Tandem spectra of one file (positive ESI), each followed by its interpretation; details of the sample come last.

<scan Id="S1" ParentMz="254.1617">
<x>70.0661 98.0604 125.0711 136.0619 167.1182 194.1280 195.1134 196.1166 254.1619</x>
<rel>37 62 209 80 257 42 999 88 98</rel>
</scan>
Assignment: Tentatively Verpacamide A, NC(N)=NCCCC1NC(=O)C2CCCN2C1=O or a related isomer (C11H19N5O2, [M+H]+). Likely class: Carboxylic acids and derivatives. tR 0.4 min.
Annotated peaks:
  98.0604 C5H8NO+
  125.0711 C6H9N2O+
  136.0619 C5H6N5+
  167.1182 C9H15N2O+ (loss of C2H5N3O)
  194.1280 C10H16N3O+ (loss of CH4N2O)
  195.1134 C10H15N2O2+ (loss of CH5N3)
  254.1619 precursor
Candidates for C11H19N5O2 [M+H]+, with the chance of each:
  Verpacamide A, NC(N)=NCCCC1NC(=O)C2CCCN2C1=O (0.68)
  none of these (0.32)

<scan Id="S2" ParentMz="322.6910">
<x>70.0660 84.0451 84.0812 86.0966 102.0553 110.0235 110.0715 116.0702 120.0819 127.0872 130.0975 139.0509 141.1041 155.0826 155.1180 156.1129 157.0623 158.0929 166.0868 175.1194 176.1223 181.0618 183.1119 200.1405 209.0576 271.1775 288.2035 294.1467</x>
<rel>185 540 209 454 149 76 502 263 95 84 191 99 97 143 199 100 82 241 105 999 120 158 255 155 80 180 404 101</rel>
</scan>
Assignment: Small ions: 120.0819 C8H10N+, 116.0702 C5H10NO2+, 110.0235 C5H4NO2+, 102.0553 C4H8NO2+, 86.0966 C5H12N+, 84.0812 C5H10N+, 84.0451 C4H6NO+, 70.0660 C4H8N+. Commonly read as 86.0966 (leucine or isoleucine immonium), 84.0812 (lysine or pipecolate immonium), 84.0451 (glutamate or glutamine fragment), though other structures fit. tR 2.9 min.

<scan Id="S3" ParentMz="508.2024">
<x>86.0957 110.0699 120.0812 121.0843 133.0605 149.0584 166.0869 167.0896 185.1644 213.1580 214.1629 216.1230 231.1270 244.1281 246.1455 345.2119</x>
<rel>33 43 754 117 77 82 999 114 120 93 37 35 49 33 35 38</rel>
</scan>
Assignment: Tentative composition C21H34NO13+. This ion alone may not settle the call. tR 0.6 min.
Annotated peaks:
  120.0812 C8H10N+
  166.0869 C9H12NO2+

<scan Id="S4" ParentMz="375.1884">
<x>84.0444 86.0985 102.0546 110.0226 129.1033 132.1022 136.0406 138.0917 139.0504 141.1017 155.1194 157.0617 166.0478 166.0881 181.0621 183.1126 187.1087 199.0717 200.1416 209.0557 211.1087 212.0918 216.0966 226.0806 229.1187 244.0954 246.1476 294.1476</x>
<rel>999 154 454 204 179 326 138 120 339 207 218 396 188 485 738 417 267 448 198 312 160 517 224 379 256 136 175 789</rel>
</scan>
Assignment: Tentatively Glu-Asn-Leu, CC(C)CC(NC(=O)C(CC(N)=O)NC(=O)C(N)CCC(=O)O)C(=O)O or a related isomer (C15H26N4O7, [M+H]+). tR 1.3 min.
Annotated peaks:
  84.0444 C4H6NO+
  102.0546 C4H8NO2+
  129.1033 C6H13N2O+
  132.1022 C6H14NO2+
  136.0406 C7H6NO2+
  138.0917 C8H12NO+
  139.0504 C6H7N2O2+
  141.1017 C7H13N2O+
  157.0617 C6H9N2O3+
  181.0621 C8H9N2O3+
  183.1126 C9H15N2O2+
  187.1087 C8H15N2O3+
  199.0717 C8H11N2O4+
  211.1087 C10H15N2O3+
  212.0918 C10H14NO4+
  229.1187 C10H17N2O4+
Candidates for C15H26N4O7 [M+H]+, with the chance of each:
  Glu-Asn-Leu, CC(C)CC(NC(=O)C(CC(N)=O)NC(=O)C(N)CCC(=O)O)C(=O)O (0.11)
  Glu-Asn-Ile, CCC(C)C(NC(=O)C(CC(N)=O)NC(=O)C(N)CCC(=O)O)C(=O)O (0.07)
  none of these (0.82)

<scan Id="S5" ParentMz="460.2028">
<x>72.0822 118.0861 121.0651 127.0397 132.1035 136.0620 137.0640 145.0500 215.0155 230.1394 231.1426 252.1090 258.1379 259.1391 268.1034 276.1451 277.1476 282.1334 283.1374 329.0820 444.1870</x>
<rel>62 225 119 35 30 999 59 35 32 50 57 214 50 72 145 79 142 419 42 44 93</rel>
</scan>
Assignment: Small ions: 118.0861 C5H12NO2+. tR 0.3 min.

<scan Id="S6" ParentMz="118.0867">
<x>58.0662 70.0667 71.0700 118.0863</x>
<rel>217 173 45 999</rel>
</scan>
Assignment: Composition C5H12NO2+; not identified further. A better scan would help confirm this. tR 0.3 min.

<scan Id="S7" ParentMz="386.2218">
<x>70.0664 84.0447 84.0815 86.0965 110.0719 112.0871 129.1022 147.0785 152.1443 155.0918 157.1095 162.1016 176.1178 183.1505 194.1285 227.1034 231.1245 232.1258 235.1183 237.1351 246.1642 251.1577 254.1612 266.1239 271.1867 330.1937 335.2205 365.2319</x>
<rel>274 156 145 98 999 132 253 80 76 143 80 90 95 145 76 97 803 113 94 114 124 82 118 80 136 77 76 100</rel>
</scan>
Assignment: Small ions: 152.1443 C10H18N+, 86.0965 C5H12N+, 84.0815 C5H10N+, 84.0447 C4H6NO+, 70.0664 C4H8N+. Commonly read as 84.0447 (glutamate or glutamine fragment), 70.0664 (proline immonium), though other structures fit. tR 2.2 min.

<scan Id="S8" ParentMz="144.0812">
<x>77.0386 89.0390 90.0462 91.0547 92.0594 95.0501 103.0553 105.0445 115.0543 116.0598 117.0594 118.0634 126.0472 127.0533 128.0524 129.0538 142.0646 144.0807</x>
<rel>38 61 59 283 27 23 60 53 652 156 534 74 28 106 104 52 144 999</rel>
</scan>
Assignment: Composition C10H10N+; not identified further. tR 1.6 min.

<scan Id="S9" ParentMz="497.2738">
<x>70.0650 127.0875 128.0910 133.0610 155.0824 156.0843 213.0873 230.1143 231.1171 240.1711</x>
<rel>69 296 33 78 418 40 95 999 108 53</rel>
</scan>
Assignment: Tentatively CCC(C)C(NC(=O)C1CCCN1C(=O)CN)C(=O)N1CCCC1C(=O)NC(CC(N)=O)C(=O)O or a related isomer (C22H36N6O7, [M+H]+). Likely class: Polypeptides. tR 2.8 min.
Annotated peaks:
  70.0650 C4H8N+
  127.0875 C6H11N2O+
  133.0610 C4H9N2O3+
  155.0824 C7H11N2O2+
  213.0873 C9H13N2O4+
  230.1143 C9H16N3O4+
  240.1711 C12H22N3O2+
Candidates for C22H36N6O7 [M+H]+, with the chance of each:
  CCC(C)C(NC(=O)C1CCCN1C(=O)CN)C(=O)N1CCCC1C(=O)NC(CC(N)=O)C(=O)O (0.30)
  CC(C)CC(NC(=O)C1CCCN1C(=O)CN)C(=O)N1CCCC1C(=O)NC(CC(N)=O)C(=O)O (in silico) (0.10)
  none of these (0.60)

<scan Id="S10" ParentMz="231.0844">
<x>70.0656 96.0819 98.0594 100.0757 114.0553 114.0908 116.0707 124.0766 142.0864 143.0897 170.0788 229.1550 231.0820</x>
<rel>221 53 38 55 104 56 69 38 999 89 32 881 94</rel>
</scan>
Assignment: Small ions: 114.0553 C5H8NO2+, 70.0656 C4H8N+. Commonly read as 70.0656 (proline immonium), though other structures fit. tR 0.3 min.

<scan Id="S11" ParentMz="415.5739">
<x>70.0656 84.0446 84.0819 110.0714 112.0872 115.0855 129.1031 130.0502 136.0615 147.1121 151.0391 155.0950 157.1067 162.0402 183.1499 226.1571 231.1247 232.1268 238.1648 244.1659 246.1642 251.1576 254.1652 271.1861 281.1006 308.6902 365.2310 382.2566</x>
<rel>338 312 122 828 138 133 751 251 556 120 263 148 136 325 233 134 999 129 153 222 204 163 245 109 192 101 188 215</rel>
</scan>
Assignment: Small ions: 147.1121 C6H15N2O2+, 130.0502 C5H8NO3+, 129.1031 C6H13N2O+, 84.0819 C5H10N+, 84.0446 C4H6NO+, 70.0656 C4H8N+. Commonly read as 84.0446 (glutamate or glutamine fragment), 70.0656 (proline immonium), though other structures fit. tR 2.8 min.

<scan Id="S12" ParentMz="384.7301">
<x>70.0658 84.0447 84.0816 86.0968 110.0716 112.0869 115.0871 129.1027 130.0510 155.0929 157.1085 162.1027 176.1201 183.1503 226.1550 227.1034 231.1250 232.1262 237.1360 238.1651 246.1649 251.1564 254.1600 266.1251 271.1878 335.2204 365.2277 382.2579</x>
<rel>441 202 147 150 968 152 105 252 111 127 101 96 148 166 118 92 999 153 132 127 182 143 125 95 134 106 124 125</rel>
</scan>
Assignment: Small ions: 157.1085 C6H13N4O+, 130.0510 C5H8NO3+, 115.0871 C5H11N2O+, 112.0869 C5H10N3+, 86.0968 C5H12N+, 84.0816 C5H10N+, 84.0447 C4H6NO+, 70.0658 C4H8N+. Commonly read as 86.0968 (leucine or isoleucine immonium), 84.0447 (glutamate or glutamine fragment), 70.0658 (proline immonium), though other structures fit. tR 2.7 min.

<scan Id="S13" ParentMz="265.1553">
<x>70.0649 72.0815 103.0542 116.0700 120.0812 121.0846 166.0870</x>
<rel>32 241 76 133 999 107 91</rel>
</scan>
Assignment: Ion C14H21N2O3+, likely [M+H]+ of C14H20N2O3; structure open. Likely class: Carboxylic acids and derivatives. tR 2.6 min.
Annotated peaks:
  72.0815 C4H10N+
  103.0542 C8H7+
  116.0700 C5H10NO2+
  120.0812 C8H10N+
  166.0870 C9H12NO2+ (loss of C5H9NO)
Candidates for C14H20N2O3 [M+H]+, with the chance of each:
  Valylphenylalanine, CC(C)C(N)C(=O)NC(Cc1ccccc1)C(=O)O (0.10)
  none of these (0.90)

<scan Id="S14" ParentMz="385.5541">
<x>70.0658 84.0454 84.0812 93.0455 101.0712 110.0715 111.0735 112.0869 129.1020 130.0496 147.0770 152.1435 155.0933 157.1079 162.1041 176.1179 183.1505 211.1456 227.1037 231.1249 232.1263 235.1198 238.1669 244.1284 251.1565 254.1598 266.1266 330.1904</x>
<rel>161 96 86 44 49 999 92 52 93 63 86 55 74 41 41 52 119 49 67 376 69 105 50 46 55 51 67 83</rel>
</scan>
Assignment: Small ions: 152.1435 C10H18N+, 130.0496 C5H8NO3+, 112.0869 C5H10N3+, 84.0812 C5H10N+, 84.0454 C4H6NO+, 70.0658 C4H8N+. Commonly read as 70.0658 (proline immonium), though other structures fit. tR 1.6 min.

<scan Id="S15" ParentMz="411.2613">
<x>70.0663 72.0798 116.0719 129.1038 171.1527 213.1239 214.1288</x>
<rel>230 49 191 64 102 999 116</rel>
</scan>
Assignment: [M+H]+ of C20H34N4O5; probably CC(C)C(N)C(=O)NC(C(=O)N1CCCC1C(=O)N1CCCC1C(=O)O)C(C)C or a near isomer. Likely class: Polypeptides. tR 2.6 min.
Annotated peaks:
  70.0663 C4H8N+
  116.0719 C5H10NO2+
  213.1239 C10H17N2O3+
Candidates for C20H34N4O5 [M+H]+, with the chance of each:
  CC(C)C(N)C(=O)NC(C(=O)N1CCCC1C(=O)N1CCCC1C(=O)O)C(C)C (0.76)
  none of these (0.24)

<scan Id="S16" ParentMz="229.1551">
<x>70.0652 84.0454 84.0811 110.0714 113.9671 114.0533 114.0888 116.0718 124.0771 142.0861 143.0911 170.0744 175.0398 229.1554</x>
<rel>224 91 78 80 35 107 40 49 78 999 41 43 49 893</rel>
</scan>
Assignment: Tentatively Tmap, CC(C(=O)N1CCCC1C(=O)[O-])[N+](C)(C)C (C11H21N2O3, [M]+). tR 0.4 min.
Annotated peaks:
  70.0652 C4H8N+
  84.0454 C4H6NO+
  84.0811 C5H10N+
  116.0718 C5H10NO2+
  142.0861 C7H12NO2+ (loss of C4H9NO)
  229.1554 precursor
Candidates, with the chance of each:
  Tmap, CC(C(=O)N1CCCC1C(=O)[O-])[N+](C)(C)C as [M]+ (0.64)
  C[N+](C)(C)CCC(=O)N1CCCC1C(=O)O as [M]+ (in silico) (0.03)
  none of these (0.33)

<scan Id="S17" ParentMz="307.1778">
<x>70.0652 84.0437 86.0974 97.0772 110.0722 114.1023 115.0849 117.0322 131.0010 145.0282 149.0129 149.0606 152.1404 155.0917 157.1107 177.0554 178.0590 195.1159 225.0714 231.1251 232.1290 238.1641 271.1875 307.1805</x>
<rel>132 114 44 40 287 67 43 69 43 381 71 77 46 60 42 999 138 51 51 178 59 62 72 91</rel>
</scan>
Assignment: Likely Feruloyl agmatine, COc1cc(C=CC(=O)NCCCCNC(=N)N)ccc1O (C15H22N4O3, [M+H]+). Likely class: Cinnamic acids and derivatives. tR 2.5 min.
Annotated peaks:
  70.0652 C4H8N+
  84.0437 C4H6NO+
  86.0974 C5H12N+
  97.0772 C5H9N2+
  110.0722 C5H8N3+
  114.1023 C5H12N3+ (*CCCCNC(=N)N)
  145.0282 C9H5O2+
  149.0606 C9H9O2+ (*C=Cc1ccc(O)c(OC)c1)
  177.0554 C10H9O3+ feruloyl acylium
  231.1251 C12H15N4O+ (loss of C3H8O2)
  307.1805 precursor
Candidates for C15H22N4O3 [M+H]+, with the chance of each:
  Feruloyl agmatine, COc1cc(C=CC(=O)NCCCCNC(=N)N)ccc1O (0.79)
  none of these (0.21)

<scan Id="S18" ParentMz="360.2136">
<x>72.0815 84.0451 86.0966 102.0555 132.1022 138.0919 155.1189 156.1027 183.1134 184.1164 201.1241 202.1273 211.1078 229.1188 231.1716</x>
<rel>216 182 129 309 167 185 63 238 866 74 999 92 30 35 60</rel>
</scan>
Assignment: Tentatively Glu-Val-Leu, CC(C)CC(NC(=O)C(NC(=O)C(N)CCC(=O)O)C(C)C)C(=O)O or a related isomer (C16H29N3O6, [M+H]+). tR 2.9 min.
Annotated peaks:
  72.0815 C4H10N+
  84.0451 C4H6NO+
  86.0966 C5H12N+
  102.0555 C4H8NO2+
  132.1022 C6H14NO2+
  138.0919 C8H12NO+
  155.1189 C8H15N2O+
  156.1027 C8H14NO2+
  183.1134 C9H15N2O2+
  201.1241 C9H17N2O3+
  231.1716 C11H23N2O3+
Candidates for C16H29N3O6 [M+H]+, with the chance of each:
  Glu-Val-Leu, CC(C)CC(NC(=O)C(NC(=O)C(N)CCC(=O)O)C(C)C)C(=O)O (0.32)
  Glu-Val-Ile, CCC(C)C(NC(=O)C(NC(=O)C(N)CCC(=O)O)C(C)C)C(=O)O (0.11)
  none of these (0.57)

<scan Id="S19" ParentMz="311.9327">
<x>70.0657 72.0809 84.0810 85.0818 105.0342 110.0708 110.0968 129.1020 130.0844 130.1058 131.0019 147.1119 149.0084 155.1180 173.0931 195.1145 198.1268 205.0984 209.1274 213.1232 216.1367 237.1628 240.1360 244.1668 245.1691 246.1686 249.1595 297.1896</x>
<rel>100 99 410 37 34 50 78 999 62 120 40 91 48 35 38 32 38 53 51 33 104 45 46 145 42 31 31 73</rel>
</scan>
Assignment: Small ions: 110.0968 C7H12N+, 84.0810 C5H10N+, 72.0809 C4H10N+, 70.0657 C4H8N+. Commonly read as 84.0810 (lysine or pipecolate immonium), though other structures fit. tR 2.8 min.

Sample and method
Source given for the study: food metagenome
Acquired on: maXis
Preparation in this study: Foods extracted in ethanol; C18 reversed-phase UHPLC on a Bruker maXis Impact, positive polarity LC-MS/MS.
Material: food
Dose: 10x dilution
Extract: ethanol
Method: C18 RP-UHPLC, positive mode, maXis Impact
Project: FOOD Project - Plate 1
Repository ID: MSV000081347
